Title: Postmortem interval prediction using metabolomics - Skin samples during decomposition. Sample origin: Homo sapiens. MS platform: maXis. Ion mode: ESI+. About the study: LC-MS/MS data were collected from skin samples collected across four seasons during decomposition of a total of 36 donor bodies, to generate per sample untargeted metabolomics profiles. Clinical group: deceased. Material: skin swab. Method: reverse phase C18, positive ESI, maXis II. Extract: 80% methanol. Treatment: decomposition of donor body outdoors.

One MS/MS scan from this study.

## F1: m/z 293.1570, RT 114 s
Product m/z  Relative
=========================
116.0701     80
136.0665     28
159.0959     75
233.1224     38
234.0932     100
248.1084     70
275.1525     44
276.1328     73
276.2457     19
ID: Precursor loses NH3 to 276.1328. Low-mass fragments fit 116.0701 C5H10NO2+.
